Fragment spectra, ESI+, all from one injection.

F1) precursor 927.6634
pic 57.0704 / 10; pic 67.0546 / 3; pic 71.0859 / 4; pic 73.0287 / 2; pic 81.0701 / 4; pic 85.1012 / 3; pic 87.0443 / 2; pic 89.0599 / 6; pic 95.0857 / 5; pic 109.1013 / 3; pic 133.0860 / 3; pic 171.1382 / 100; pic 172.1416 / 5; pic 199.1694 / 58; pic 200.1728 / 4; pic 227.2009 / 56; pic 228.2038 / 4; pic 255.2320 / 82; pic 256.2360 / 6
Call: Best ion formula, uncertain: C48H95O16+. This ion alone may not settle the call. Estimated probability 0.70. Observed at 547 s.
Peak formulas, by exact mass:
255.2320 C16H31O2+
227.2009 C14H27O2+
199.1694 C12H23O2+
171.1382 C10H19O2+
95.0857 C7H11+
89.0599 C4H9O2+
57.0704 C4H9+

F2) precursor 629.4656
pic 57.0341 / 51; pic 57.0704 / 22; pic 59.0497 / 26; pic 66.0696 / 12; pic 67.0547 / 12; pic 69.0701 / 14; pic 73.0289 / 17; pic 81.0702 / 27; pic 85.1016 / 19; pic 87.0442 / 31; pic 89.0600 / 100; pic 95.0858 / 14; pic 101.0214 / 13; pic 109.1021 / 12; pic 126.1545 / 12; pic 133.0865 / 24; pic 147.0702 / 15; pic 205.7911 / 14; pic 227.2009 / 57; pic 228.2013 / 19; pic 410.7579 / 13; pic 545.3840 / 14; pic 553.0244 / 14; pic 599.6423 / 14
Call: Fragments with one fitting formula: 95.0858 C7H11+, 89.0600 C4H9O2+, 87.0442 C4H7O2+, 85.1016 C6H13+, 81.0702 C6H9+, 73.0289 C3H5O2+, 69.0701 C5H9+, 67.0547 C5H7+, 59.0497 C3H7O+, 57.0704 C4H9+, 57.0341 C3H5O+. Possible markers: 89.0600 (polyethylene glycol unit). Observed at 548 s.

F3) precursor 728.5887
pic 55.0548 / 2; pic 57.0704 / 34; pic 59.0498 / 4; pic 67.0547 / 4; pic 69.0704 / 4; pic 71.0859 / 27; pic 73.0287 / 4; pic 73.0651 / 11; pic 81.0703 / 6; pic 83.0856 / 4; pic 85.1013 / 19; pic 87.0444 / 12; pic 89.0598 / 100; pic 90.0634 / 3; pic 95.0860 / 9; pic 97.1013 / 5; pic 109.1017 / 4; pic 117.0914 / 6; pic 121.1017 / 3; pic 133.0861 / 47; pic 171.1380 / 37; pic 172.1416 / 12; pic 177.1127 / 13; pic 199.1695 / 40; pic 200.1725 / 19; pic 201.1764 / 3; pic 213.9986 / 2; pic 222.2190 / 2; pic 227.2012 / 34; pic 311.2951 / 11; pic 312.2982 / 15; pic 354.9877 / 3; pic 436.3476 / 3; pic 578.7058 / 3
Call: Likely formula C38H78O11 ([M+NH4]+, ion C38H82NO11+). Class: Organooxygen compounds. Estimated probability 0.87. Observed at 550 s.
Ranked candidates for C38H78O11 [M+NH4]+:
0.52 CCCCCCCCCCCCCCCCCCOCCOCCOCCOCCOCCOCCOCCOCCOCCOCCO
0.48 other
Peak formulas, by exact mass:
311.2951 C20H39O2+
227.2012 C14H27O2+
199.1695 C12H23O2+
171.1380 C10H19O2+
117.0914 C6H13O2+
109.1017 C8H13+
97.1013 C7H13+
95.0860 C7H11+
87.0444 C4H7O2+
85.1013 C6H13+
81.0703 C6H9+
73.0651 C4H9O+
73.0287 C3H5O2+
71.0859 C5H11+
67.0547 C5H7+
57.0704 C4H9+

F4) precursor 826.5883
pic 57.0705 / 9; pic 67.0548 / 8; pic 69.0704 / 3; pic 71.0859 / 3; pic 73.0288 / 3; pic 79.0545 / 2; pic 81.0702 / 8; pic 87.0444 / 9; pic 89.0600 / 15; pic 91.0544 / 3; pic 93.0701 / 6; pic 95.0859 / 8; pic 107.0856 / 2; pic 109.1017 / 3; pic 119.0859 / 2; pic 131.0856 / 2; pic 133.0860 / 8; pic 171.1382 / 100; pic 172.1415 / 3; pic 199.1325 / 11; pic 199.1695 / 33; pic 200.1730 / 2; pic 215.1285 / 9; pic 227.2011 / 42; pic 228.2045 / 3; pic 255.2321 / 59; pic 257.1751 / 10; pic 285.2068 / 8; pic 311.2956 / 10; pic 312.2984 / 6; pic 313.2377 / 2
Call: Fragments with one fitting formula: 171.1382 C10H19O2+, 95.0859 C7H11+, 93.0701 C7H9+, 89.0600 C4H9O2+, 87.0444 C4H7O2+, 81.0702 C6H9+, 67.0548 C5H7+, 57.0705 C4H9+. Observed at 550 s.

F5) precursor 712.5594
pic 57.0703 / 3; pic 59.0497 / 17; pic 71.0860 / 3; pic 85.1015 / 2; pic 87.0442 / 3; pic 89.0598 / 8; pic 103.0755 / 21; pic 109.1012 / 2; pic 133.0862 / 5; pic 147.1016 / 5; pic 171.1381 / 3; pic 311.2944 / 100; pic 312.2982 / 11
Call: Tentatively CCCCCCCCCCCCCCCCCC(=O)OCCOCCOCCOCCOCCOCCOCCOCCOCCOC or a related isomer (C37H74O11, [M+NH4]+). Class: Fatty Acyls. Estimated probability 0.63. Observed at 550 s.
Ranked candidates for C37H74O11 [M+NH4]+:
0.63 CCCCCCCCCCCCCCCCCC(=O)OCCOCCOCCOCCOCCOCCOCCOCCOCCOC
0.37 other
Peak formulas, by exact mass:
311.2944 C20H39O2+
147.1016 C7H15O3+
103.0755 C5H11O2+
59.0497 C3H7O+

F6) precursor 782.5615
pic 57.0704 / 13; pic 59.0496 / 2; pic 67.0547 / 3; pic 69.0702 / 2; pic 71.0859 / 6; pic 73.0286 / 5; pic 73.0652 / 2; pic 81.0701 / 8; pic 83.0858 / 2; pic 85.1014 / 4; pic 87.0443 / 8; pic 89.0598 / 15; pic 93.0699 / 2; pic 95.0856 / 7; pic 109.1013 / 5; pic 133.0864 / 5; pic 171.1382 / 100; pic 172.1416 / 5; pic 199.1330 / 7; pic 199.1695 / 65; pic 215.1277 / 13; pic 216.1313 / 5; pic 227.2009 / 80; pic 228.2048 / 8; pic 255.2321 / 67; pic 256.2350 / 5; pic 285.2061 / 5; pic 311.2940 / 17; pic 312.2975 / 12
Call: Fragments with one fitting formula: 171.1382 C10H19O2+, 109.1013 C8H13+, 95.0856 C7H11+, 89.0598 C4H9O2+, 87.0443 C4H7O2+, 81.0701 C6H9+, 71.0859 C5H11+, 57.0704 C4H9+. Observed at 551 s.

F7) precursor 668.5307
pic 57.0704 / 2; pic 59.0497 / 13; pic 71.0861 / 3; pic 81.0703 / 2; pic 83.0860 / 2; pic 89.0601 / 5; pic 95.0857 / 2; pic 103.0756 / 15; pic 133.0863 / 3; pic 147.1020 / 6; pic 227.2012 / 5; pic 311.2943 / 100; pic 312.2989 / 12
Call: [M+NH4]+ of C35H70O10; probably CCCCCCCCCCCCCCCCCC(=O)OCCOCCOCCOCCOCCOCCOCCOCCOC or a near isomer. Estimated probability 0.70. Observed at 553 s.
Ranked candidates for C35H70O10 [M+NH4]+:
0.70 CCCCCCCCCCCCCCCCCC(=O)OCCOCCOCCOCCOCCOCCOCCOCCOC
0.30 other
Peak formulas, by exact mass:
311.2943 C20H39O2+
227.2012 C14H27O2+
147.1020 C7H15O3+
103.0756 C5H11O2+
59.0497 C3H7O+

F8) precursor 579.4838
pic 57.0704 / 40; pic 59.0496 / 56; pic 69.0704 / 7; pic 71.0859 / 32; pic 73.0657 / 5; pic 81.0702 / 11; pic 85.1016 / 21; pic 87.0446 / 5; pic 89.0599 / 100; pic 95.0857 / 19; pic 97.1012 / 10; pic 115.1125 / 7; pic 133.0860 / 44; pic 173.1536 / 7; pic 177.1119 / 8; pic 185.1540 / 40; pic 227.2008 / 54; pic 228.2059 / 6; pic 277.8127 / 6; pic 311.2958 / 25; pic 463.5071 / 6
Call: Likely formula C32H66O8 ([M+H]+, ion C32H67O8+). Class: Organooxygen compounds. Estimated probability 0.79. Observed at 554 s.
Ranked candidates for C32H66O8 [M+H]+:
0.46 CCCCCCCCCCCCCCCCCCOCCOCCOCCOCCOCCOCCOCCO
0.54 other
Peak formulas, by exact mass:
311.2958 C20H39O2+
227.2008 C14H27O2+
185.1540 C11H21O2+
173.1536 C10H21O2+
115.1125 C7H15O+
97.1012 C7H13+
95.0857 C7H11+
87.0446 C4H7O2+
85.1016 C6H13+
81.0702 C6H9+
73.0657 C4H9O+
71.0859 C5H11+
69.0704 C5H9+
59.0496 C3H7O+
57.0704 C4H9+

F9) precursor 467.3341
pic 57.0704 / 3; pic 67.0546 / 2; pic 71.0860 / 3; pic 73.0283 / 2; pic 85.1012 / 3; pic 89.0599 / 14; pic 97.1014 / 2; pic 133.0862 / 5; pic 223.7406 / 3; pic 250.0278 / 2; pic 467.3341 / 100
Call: Fragments with one fitting formula: 97.1014 C7H13+, 89.0599 C4H9O2+, 85.1012 C6H13+, 73.0283 C3H5O2+, 71.0860 C5H11+, 67.0546 C5H7+, 57.0704 C4H9+. Possible markers: 89.0599 (polyethylene glycol unit). Formula candidates: C27H47O6+ (score 0.19, explains 83%). Observed at 555 s.

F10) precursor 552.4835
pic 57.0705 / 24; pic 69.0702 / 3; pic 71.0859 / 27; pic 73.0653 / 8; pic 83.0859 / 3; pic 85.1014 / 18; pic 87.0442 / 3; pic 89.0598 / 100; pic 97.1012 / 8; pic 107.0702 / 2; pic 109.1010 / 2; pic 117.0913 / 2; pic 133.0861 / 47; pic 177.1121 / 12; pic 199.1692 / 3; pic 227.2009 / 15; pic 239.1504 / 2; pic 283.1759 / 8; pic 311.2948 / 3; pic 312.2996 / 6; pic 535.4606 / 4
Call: Tentatively CCCCCCCCCCCCCCCCCCOCCOCCOCCOCCOCCOCCO or a related isomer (C30H62O7, [M+NH4]+). Class: Organooxygen compounds. Estimated probability 0.66. Observed at 555 s.
Ranked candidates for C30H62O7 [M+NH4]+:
0.66 CCCCCCCCCCCCCCCCCCOCCOCCOCCOCCOCCOCCO
0.34 other
Peak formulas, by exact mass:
283.1759 C12H27O7+
227.2009 C14H27O2+
97.1012 C7H13+
85.1014 C6H13+
73.0653 C4H9O+
71.0859 C5H11+
57.0705 C4H9+

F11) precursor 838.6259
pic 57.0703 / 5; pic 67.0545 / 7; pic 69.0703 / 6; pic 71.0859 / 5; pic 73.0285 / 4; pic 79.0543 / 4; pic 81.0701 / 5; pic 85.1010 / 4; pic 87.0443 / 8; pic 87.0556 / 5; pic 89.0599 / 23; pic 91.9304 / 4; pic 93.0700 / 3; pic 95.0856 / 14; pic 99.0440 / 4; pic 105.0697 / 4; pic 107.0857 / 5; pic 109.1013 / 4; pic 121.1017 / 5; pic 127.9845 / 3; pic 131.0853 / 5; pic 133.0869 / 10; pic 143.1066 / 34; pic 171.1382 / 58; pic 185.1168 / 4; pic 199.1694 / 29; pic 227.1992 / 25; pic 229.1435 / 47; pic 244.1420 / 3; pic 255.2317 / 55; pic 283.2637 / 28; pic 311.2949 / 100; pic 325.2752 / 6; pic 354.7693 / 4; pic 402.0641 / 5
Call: Fragments with one fitting formula: 171.1382 C10H19O2+, 143.1066 C8H15O2+, 95.0856 C7H11+, 89.0599 C4H9O2+, 87.0556 C3H7N2O+, 87.0443 C4H7O2+, 81.0701 C6H9+, 69.0703 C5H9+, 67.0545 C5H7+, 57.0703 C4H9+. Possible markers: 89.0599 (polyethylene glycol unit). Observed at 555 s.

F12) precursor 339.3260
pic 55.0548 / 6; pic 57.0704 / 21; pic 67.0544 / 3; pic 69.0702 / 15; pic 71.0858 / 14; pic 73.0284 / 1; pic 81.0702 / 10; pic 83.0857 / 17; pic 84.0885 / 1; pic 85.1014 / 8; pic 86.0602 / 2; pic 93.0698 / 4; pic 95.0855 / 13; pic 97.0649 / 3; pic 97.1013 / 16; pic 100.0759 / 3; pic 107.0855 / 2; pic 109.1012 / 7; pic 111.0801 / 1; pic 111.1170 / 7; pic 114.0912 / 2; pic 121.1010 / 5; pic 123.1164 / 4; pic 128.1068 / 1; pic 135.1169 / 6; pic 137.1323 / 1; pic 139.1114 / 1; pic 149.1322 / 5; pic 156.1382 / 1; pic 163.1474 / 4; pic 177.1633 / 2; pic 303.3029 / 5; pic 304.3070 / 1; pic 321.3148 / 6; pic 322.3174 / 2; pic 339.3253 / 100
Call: Tentatively 8-hydroxydocosanoic acid, CCCCCCCCCCCCCCC(O)CCCCCCC(=O)O or a related isomer (C22H44O3, [M+H-H2O]+). Class: Fatty Acyls. Estimated probability 0.51. Observed at 556 s.
Peak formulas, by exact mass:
339.3253 C22H43O2+ (precursor)
321.3148 C22H41O+ (H2O lost)
177.1633 C13H21+ (C9H22O2 lost)
163.1474 C12H19+ (C10H24O2 lost)
149.1322 C11H17+ (C11H26O2 lost)
139.1114 C9H15O+
137.1323 C10H17+
135.1169 C10H15+
123.1164 C9H15+
121.1010 C9H13+
111.1170 C8H15+
111.0801 C7H11O+
109.1012 C8H13+
107.0855 C8H11+
97.1013 C7H13+
97.0649 C6H9O+
95.0855 C7H11+
93.0698 C7H9+
85.1014 C6H13+
83.0857 C6H11+
81.0702 C6H9+
73.0284 C3H5O2+
71.0858 C5H11+
69.0702 C5H9+
67.0544 C5H7+
57.0704 C4H9+
55.0548 C4H7+

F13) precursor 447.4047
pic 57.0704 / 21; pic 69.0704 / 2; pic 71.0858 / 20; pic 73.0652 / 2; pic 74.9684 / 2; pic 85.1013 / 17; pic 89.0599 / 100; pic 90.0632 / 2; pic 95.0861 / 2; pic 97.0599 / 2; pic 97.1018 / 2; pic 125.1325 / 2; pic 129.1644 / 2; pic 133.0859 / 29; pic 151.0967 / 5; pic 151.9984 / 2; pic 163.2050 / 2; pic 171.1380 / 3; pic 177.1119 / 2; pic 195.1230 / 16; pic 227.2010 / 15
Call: Tentatively 2-[2-[2-(2-octadecoxyethoxy)ethoxy]ethoxy]ethanol, CCCCCCCCCCCCCCCCCCOCCOCCOCCOCCO or a related isomer (C26H54O5, [M+H]+). Class: Organooxygen compounds. Estimated probability 0.53. Observed at 557 s.
Ranked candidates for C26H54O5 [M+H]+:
0.53 2-[2-[2-(2-octadecoxyethoxy)ethoxy]ethoxy]ethanol, CCCCCCCCCCCCCCCCCCOCCOCCOCCOCCO
0.47 other
Peak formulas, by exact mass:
227.2010 C14H27O2+
195.1230 C8H19O5+
151.0967 C6H15O4+
85.1013 C6H13+
71.0858 C5H11+
57.0704 C4H9+

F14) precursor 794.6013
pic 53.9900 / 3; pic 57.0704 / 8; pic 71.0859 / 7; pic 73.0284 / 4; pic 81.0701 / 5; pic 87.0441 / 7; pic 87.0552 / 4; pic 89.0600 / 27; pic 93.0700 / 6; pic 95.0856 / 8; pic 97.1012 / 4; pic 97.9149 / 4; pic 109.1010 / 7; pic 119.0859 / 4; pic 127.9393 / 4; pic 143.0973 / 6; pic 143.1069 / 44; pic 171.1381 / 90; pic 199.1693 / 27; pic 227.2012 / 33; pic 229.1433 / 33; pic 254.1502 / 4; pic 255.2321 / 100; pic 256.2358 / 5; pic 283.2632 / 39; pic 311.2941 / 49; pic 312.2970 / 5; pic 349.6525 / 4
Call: Fragments with one fitting formula: 171.1381 C10H19O2+, 143.1069 C8H15O2+, 109.1010 C8H13+, 95.0856 C7H11+, 93.0700 C7H9+, 89.0600 C4H9O2+, 87.0441 C4H7O2+, 71.0859 C5H11+, 57.0704 C4H9+. Possible markers: 89.0600 (polyethylene glycol unit). Observed at 557 s.

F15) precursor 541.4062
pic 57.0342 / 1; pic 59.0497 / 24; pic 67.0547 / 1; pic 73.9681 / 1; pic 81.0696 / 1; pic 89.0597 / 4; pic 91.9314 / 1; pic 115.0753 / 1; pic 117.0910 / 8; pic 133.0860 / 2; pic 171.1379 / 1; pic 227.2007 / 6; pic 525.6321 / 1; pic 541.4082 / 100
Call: Fragments with one fitting formula: 117.0910 C6H13O2+, 115.0753 C6H11O2+, 89.0597 C4H9O2+, 81.0696 C6H9+, 59.0497 C3H7O+. Possible markers: 89.0597 (polyethylene glycol unit). Formula candidates: C29H58NaO7+ (score 0.25, explains 85%). Observed at 558 s.

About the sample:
Source: Homo sapiens
Mass spectrometer: Q Exactive
Study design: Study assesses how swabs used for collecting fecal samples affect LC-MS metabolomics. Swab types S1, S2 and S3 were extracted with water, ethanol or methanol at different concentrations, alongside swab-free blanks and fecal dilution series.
Extract: 90% ethanol
Material: feces
Swab type: S1
Method: C18 RP-UHPLC Q Exactive positive
Study: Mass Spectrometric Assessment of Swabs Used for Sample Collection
